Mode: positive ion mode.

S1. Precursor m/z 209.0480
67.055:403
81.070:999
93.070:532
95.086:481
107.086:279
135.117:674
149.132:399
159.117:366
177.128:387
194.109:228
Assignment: Small ions: 93.070 C7H9+, 81.070 C6H9+, 67.055 C5H7+. Formula: undetermined. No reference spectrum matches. Eluted at 778 s.

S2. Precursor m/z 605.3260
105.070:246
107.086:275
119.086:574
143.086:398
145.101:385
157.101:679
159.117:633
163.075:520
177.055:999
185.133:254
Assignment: Formula candidates: C40H45O5+, score 0.86. The first would be C40H44O5 as [M+H]+. Under C40H45O5+: fragment formulas: 185.133 C14H17+, 177.055 C10H9O3+, 163.075 C10H11O2+, 159.117 C12H15+, 157.101 C12H13+, 145.101 C11H13+, 143.086 C11H11+, 119.086 C9H11+, 107.086 C8H11+, 105.070 C8H9+. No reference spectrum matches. Eluted at 770 s.

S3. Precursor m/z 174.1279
57.070:23 "C4H9+"
118.066:73 "C8H8N+"
132.081:239 "C9H10N+"
144.081:32 "C10H10N+"
145.088:51 "C10H11N+•"
146.097:33 "C10H12N+"
158.097:24 "C11H12N+"
159.104:107 "C11H13N+•"
169.035:27
174.128:999 "precursor"
Assignment: Ion C12H16N+, likely [M+H]+ of C12H15N; structure open. Confidence 0.79. Eluted at 641 s.
Candidates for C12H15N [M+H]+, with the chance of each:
  2,2,4-Trimethyl-1,2-dihydroquinoline, CC1=CC(C)(C)Nc2ccccc21 0.34
  3-tert-butyl-1H-indole, CC(C)(C)c1c[nH]c2ccccc12 0.06
  2-tert-butyl-3H-indole, CC(C)(C)C1=Nc2ccccc2C1 0.04
  something else 0.56

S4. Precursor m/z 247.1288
55.055:29
72.081:999 "C4H10N+ valine immonium"
84.045:531 "C4H6NO+"
102.055:21
118.086:530 "C5H12NO2+ (*NC(C(=O)O)C(C)C)"
130.050:169 "C5H8NO3+ (*C(=O)CCC(N)C(=O)O)"
156.102:57 "C8H14NO2+"
184.097:251 "C9H14NO3+"
230.102:118 "C10H16NO5+"
247.129:58 "precursor"
Assignment: Likely gamma-glutamylvaline, CC(C)C(NC(=O)CCC(N)C(=O)O)C(=O)O (C10H18N2O5, [M+H]+). Class: Carboxylic acids and derivatives. Confidence 0.71. Eluted at 78 s.
Candidates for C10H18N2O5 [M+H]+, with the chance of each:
  gamma-glutamylvaline, CC(C)C(NC(=O)CCC(N)C(=O)O)C(=O)O 0.71
  2-amino-5-[[(1S)-1-carboxybutyl]amino]-5-oxopentanoic acid, CCCC(NC(=O)CCC(N)C(=O)O)C(=O)O 0.04
  something else 0.25

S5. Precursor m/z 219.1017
129.070:54 "C10H9+"
142.078:424 "C11H10+•"
145.102:81 "C11H13+"
157.101:999 "C12H13+"
173.096:315 "C12H13O+"
175.112:570 "C12H15O+"
183.081:144 "C13H11O+"
201.091:832 "C13H13O2+"
203.143:138
219.102:196 "precursor"
Assignment: Ion C13H15O3+, likely [M+H]+ of C13H14O3; structure open. Confidence 0.71. Eluted at 470 s.

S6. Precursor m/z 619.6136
57.071:477 "C4H9+"
69.070:749 "C5H9+"
71.086:381 "C5H11+"
81.070:445 "C6H9+"
83.086:768 "C6H11+"
95.086:377 "C7H11+"
97.102:693 "C7H13+"
109.102:379 "C8H13+"
293.284:393 "C20H37O+"
310.310:999
Assignment: Composition C40H79N2O2+; not identified further. Confidence 0.95. Eluted at 787 s.

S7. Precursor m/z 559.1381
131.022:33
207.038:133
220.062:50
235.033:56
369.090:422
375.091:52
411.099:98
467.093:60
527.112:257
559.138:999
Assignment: Losses from the precursor: CH4O to 527.112, C12H20O10 to 235.033. Formula candidates: C26H27N2O10S+, score 0.33. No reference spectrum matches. Eluted at 71 s.

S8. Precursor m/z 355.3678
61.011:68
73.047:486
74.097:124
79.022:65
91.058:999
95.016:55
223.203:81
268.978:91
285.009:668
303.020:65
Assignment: Likely siloxane background ion. Confidence 0.95. Eluted at 754 s.

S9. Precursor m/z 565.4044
69.070:102 "C5H9+"
93.070:80 "C7H9+"
95.085:98 "C7H11+"
119.086:151 "C9H11+"
133.065:999 "C9H9O+"
139.112:81 "C9H15O+ (*C1=C(C)C(=O)CCC1(C)C)"
145.101:101 "C11H13+"
157.101:94 "C12H13+"
185.133:80 "C14H17+"
203.143:347 "C14H19O+ (*C=C(C)C=CC1=C(C)C(=O)CCC1(C)C)"
Assignment: Likely Canthaxanthin (Euglenanone), CC(C=CC=C(C)C=CC1=C(C)C(=O)CCC1(C)C)=CC=CC=C(C)C=CC=C(C)C=CC1=C(C)C(=O)CCC1(C)C (C40H52O2, [M+H]+). Confidence 0.72. Eluted at 868 s.
Candidates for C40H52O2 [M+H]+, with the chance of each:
  Canthaxanthin (Euglenanone), CC(C=CC=C(C)C=CC1=C(C)C(=O)CCC1(C)C)=CC=CC=C(C)C=CC=C(C)C=CC1=C(C)C(=O)CCC1(C)C 0.72
  CC(C=CC=C(C)C=CC1=CC(=O)C(C)CC1(C)C)=CC=CC=C(C)C=CC=C(C)C=CC1=C(C)C(=O)CCC1(C)C 0.05
  CC(C=CC=C(C)C=CC1=C(C)C(=O)CCC1(C)C)=CC=CC=C(C)C=CC=C(C)C=CC1C=C(C)C(=O)CC1(C)C 0.03
  something else 0.20

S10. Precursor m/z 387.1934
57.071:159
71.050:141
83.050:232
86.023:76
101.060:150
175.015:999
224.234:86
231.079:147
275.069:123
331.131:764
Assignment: Losses from the precursor: C4H8 to 331.131. Formula candidates: C19H32O6P+, score 0.54. The first would be C19H31O6P as [M+H]+. Under C19H32O6P+: assigned ions: 331.131 C15H24O6P+, 275.069 C11H16O6P+, 231.079 C10H16O4P+, 175.015 C6H8O4P+, 101.060 C5H9O2+, 83.050 C5H7O+, 71.050 C4H7O+, 57.071 C4H9+. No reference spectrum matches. Eluted at 648 s.

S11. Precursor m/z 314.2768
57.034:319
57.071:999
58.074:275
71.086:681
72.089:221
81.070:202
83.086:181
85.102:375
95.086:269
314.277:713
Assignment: Small ions: 95.086 C7H11+, 85.102 C6H13+, 83.086 C6H11+, 81.070 C6H9+, 71.086 C5H11+, 57.071 C4H9+, 57.034 C3H5O+. Formula: undetermined. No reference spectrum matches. Eluted at 893 s.

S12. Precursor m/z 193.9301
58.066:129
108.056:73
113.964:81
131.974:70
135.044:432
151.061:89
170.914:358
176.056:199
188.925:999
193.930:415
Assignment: Formula: undetermined. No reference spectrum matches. Eluted at 78 s.

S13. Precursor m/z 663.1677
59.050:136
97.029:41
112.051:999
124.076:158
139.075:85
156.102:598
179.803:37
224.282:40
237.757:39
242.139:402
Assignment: Small ions: 156.102 C8H14NO2+, 124.076 C7H10NO+, 112.051 C4H6N3O+, 59.050 C3H7O+. Formula: undetermined. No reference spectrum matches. Eluted at 73 s.

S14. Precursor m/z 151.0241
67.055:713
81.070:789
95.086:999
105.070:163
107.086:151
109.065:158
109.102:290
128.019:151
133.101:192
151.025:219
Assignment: Formula: undetermined. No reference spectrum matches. Eluted at 738 s.

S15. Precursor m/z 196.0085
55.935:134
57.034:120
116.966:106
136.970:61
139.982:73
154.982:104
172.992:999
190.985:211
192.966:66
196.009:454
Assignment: Likely inorganic or metal-containing ion. Confidence 0.80. Eluted at 235 s.

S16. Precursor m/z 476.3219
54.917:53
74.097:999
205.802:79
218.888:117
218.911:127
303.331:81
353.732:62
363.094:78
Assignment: Small ions: 74.097 C4H12N+. Formula candidates: C24H46NO8+, score 0.10. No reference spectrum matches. Eluted at 731 s.

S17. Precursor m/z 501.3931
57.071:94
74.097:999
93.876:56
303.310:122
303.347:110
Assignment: Small ions: 74.097 C4H12N+, 57.071 C4H9+. Formula: undetermined. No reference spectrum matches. Eluted at 892 s.

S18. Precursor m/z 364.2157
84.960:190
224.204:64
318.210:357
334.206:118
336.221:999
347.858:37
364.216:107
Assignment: Losses from the precursor: CO to 336.221, CH2O to 334.206, CH2O2 to 318.210. Formula candidates: C17H34NO5S+, score 0.83. The first would be C17H33NO5S as [M+H]+. Under C17H34NO5S+: main product ions: 336.221 C16H34NO4S+, 334.206 C16H32NO4S+, 318.210 C16H32NO3S+. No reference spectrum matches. Eluted at 737 s.

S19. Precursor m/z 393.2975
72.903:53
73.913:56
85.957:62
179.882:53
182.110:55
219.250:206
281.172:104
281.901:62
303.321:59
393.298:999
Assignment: Composition C22H42NaO4+; not identified further. This ion alone may not settle the call. Eluted at 813 s.

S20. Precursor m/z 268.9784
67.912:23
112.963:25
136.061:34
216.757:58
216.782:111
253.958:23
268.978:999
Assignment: Likely inorganic or metal-containing ion. Confidence 0.65. Eluted at 102 s.

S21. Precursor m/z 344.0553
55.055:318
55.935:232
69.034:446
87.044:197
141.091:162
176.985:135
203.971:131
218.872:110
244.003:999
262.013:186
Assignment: Reads as iron adduct ion (FeC13H20O7+). Confidence 0.55. Eluted at 669 s.

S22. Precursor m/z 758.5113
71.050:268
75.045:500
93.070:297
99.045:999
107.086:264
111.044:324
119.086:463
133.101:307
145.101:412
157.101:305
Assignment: Small ions: 157.101 C12H13+, 145.101 C11H13+, 133.101 C10H13+, 119.086 C9H11+, 111.044 C6H7O2+, 107.086 C8H11+, 99.045 C5H7O2+, 93.070 C7H9+, 75.045 C3H7O2+, 71.050 C4H7O+. Formula candidates: C44H73NO7P+, score 0.37. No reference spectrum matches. Eluted at 787 s.

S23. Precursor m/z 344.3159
57.071:53 "C4H9+"
70.066:105 "C4H8N+"
88.076:661 "C4H10NO+"
106.087:999 "C4H12NO2+"
224.286:59
283.262:182
294.114:51
Assignment: Likely N,N-bis(2-hydroxyethyl)hexadecanamide, CCCCCCCCCCCCCCCC(=O)N(CCO)CCO or a close isomer (C20H41NO3, [M+H]+). Class: Fatty Acyls. Confidence 0.77. Eluted at 731 s.
Candidates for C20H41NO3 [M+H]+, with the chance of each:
  N,N-bis(2-hydroxyethyl)hexadecanamide, CCCCCCCCCCCCCCCC(=O)N(CCO)CCO 0.77
  something else 0.23

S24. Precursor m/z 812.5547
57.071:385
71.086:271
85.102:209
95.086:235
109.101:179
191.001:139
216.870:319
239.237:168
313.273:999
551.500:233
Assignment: Likely the lipid SQDG 32:0 (C41H78O12S, [M+NH4]+). Eluted at 740 s.

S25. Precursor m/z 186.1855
55.935:45
57.071:132 "C4H9+"
72.938:52
88.076:157 "C4H10NO+"
90.948:43
102.091:79 "C5H12NO+"
113.964:77
130.123:40 "C7H16NO+"
131.974:52
186.185:999 "precursor"
Assignment: [M+H]+ of C11H23NO; a weak lead is undecanamide, CCCCCCCCCCC(N)=O or something close to it. Confidence 0.62. Eluted at 656 s.
Candidates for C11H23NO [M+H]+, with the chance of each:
  undecanamide, CCCCCCCCCCC(N)=O 0.62
  something else 0.38

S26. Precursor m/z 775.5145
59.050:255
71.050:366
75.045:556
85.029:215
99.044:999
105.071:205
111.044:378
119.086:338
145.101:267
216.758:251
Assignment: Small ions: 145.101 C11H13+, 119.086 C9H11+, 111.044 C6H7O2+, 105.071 C8H9+, 99.044 C5H7O2+, 85.029 C4H5O2+, 75.045 C3H7O2+, 71.050 C4H7O+, 59.050 C3H7O+. Formula: undetermined. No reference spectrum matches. Eluted at 787 s.

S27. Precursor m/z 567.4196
69.071:236 "C5H9+"
93.070:206 "C7H9+"
105.070:210 "C8H9+"
107.086:235 "C8H11+"
119.086:388 "C9H11+"
133.065:999 "C9H9O+"
133.101:274 "C10H13+"
145.101:264 "C11H13+"
157.101:266 "C12H13+"
203.143:298 "C14H19O+"
Assignment: [M+H]+ of C40H54O2; a weak lead is 4'-hydroxyechinenone, CC(C=CC=C(C)C=CC1=C(C)C(=O)CCC1(C)C)=CC=CC=C(C)C=CC=C(C)C=CC1=C(C)C(O)CCC1(C)C or something close to it. Class: Prenol lipids. Confidence 0.51. Eluted at 848 s.
Candidates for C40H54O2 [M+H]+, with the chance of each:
  3'-Hydroxyechinenone, CC(C=CC=C(C)C=CC1=C(C)CC(O)CC1(C)C)=CC=CC=C(C)C=CC=C(C)C=CC1=C(C)C(=O)CCC1(C)C 0.17
  4'-hydroxyechinenone, CC(C=CC=C(C)C=CC1=C(C)C(=O)CCC1(C)C)=CC=CC=C(C)C=CC=C(C)C=CC1=C(C)C(O)CCC1(C)C 0.10
  CC(C=CC=C(C)C=CC1=C(C)C(=O)CCC1(C)C)=CC=CC=C(C)C=CC=C(C)C=CC1=C(C)CCC(O)C1(C)C 0.04
  something else 0.69

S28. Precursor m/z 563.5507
57.071:354 "C4H9+"
69.070:595 "C5H9+"
81.070:311 "C6H9+"
83.086:633 "C6H11+"
95.086:355 "C7H11+"
97.102:599 "C7H13+"
135.117:299 "C10H15+"
247.242:404 "C18H31+"
265.252:360
282.279:999
Assignment: Composition C36H71N2O2+; not identified further. Class: Fatty Acyls. Confidence 1.00. Eluted at 754 s.

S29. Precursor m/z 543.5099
74.097:338 "C4H12N+"
88.076:64 "C4H10NO+"
93.912:53
106.087:83 "C4H12NO2+"
134.859:55
227.200:76
270.243:999 "C16H32NO2+"
273.154:56
291.129:55
303.334:209
Assignment: Ion C32H67N2O4+, likely [M+NH4]+ of C32H63NO4; structure open. Confidence 0.73. Eluted at 858 s.
Candidates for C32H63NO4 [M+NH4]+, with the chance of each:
  CCCCCCCCCCCCCCCC(=O)OCCN(CCO)C(=O)CCCCCCCCCCC (in silico) 0.20
  something else 0.80

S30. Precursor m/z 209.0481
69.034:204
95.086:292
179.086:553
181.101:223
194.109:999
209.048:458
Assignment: Small ions: 69.034 C4H5O+. Formula: undetermined. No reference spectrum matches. Eluted at 812 s.

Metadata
Species: Synechocystis sp. PCC 6803 substr. GT-T
Mass spectrometer: Q Exactive HF
Sample metadata: setting: shaking flask culture; extract: 80% methanol; material: cell pellet
Data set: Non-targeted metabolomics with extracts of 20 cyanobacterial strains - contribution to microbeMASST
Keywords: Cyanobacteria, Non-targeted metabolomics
